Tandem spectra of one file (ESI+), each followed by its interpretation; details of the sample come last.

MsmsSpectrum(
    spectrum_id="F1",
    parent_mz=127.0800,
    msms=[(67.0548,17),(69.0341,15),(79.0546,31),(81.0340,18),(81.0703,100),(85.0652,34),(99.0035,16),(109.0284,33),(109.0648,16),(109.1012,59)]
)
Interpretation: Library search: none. Formula: undetermined. RT = 331 s

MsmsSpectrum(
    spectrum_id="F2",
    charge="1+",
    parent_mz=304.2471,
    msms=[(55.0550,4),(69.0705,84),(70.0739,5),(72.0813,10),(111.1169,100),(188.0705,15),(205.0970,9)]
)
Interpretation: [M+NH4]+ of C16H30O4, probably 2,2,4-Trimethyl-1,3-pentadienol diisobutyrate, CC(C)C(=O)OCC(C)(C)C(OC(=O)C(C)C)C(C)C. Class: Carboxylic acids and derivatives. Estimated probability 0.73. RT = 331 s.
Peaks: 55.0550 C4H7+; 69.0705 C5H9+; 111.1169 C8H15+ (C8H19NO4 lost)
Structure candidates for C16H30O4 [M+NH4]+, most likely first: 2,2,4-Trimethyl-1,3-pentadienol diisobutyrate, CC(C)C(=O)OCC(C)(C)C(OC(=O)C(C)C)C(C)C (0.73); something else (0.27)

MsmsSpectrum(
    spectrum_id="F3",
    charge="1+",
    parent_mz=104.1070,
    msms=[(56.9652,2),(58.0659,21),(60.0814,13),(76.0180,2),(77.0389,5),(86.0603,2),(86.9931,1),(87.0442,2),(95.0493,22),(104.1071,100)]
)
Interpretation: Tentative composition C5H14NO+. Class: Organonitrogen compounds. Estimated probability 0.73. RT = 332 s.
Peaks: 58.0659 C3H8N+ (C2H6O lost); 60.0814 C3H10N+ (C2H4O lost); 104.1071 C5H14NO+ precursor

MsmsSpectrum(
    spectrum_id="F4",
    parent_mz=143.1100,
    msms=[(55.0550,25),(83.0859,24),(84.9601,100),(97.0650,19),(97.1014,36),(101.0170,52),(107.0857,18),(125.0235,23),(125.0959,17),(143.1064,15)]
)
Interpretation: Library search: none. Formula: undetermined. RT = 334 s

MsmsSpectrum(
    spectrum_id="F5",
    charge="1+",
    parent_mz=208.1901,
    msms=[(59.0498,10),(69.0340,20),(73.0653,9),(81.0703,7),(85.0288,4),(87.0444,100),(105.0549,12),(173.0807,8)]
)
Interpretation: Tentative composition C10H26NO3+. Estimated probability 0.51. RT = 336 s.
Peaks: 59.0498 C3H7O+ (C7H19NO2 lost); 69.0340 C4H5O+ (C6H21NO2 lost); 73.0653 C4H9O+ (C6H17NO2 lost); 81.0703 C6H9+ (C4H17NO3 lost); 87.0444 C4H7O2+ (C6H19NO lost); 105.0549 C4H9O3+ (C6H17N lost)

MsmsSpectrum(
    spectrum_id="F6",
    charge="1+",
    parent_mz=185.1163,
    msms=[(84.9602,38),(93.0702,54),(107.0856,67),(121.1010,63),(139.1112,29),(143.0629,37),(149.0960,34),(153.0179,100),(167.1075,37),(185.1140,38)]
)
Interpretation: Ion C10H17O3+, likely [M+H]+ of C10H16O3; structure open. Estimated probability 0.79. RT = 337 s.
Peaks: 93.0702 C7H9+ (C3H8O3 lost); 107.0856 C8H11+ (C2H6O3 lost); 121.1010 C9H13+ (CH2O2 + H2O lost); 139.1112 C9H15O+ (CH2O2 lost); 149.0960 C10H13O+ (2 H2O lost); 167.1075 C10H15O2+ (H2O lost)

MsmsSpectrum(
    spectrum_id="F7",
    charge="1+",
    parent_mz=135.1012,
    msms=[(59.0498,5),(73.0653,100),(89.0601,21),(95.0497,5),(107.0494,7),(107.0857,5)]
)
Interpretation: [M+H]+ of C6H14O3, probably 2-(2-Ethoxyethoxy)ethanol, CCOCCOCCO. Estimated probability 0.80. RT = 339 s.
Peaks: 59.0498 C3H7O+ (C3H8O2 lost); 73.0653 C4H9O+ from *CCOCC; 89.0601 C4H9O2+ (C2H6O lost)
Structure candidates for C6H14O3 [M+H]+, most likely first: 2-(2-Ethoxyethoxy)ethanol, CCOCCOCCO (0.80); something else (0.20)

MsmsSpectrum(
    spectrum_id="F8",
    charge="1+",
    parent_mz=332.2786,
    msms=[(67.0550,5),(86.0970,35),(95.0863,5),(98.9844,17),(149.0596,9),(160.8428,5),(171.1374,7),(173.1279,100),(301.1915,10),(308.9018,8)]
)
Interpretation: Tentative composition C18H38NO4+. This spectrum alone may not be enough to confirm it. Much of the strong signal is not assigned to this ion. RT = 340 s

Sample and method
Organisms in the study include: Bacteria, Fungi
MS platform: Q Exactive Plus
Preparation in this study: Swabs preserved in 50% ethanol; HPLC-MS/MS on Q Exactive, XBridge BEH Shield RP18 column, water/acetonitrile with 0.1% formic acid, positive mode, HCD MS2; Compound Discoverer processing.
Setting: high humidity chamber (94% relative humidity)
Material: building material coupon swab
Data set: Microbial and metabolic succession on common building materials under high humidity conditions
Tags: metabolomics, built environment
Accession: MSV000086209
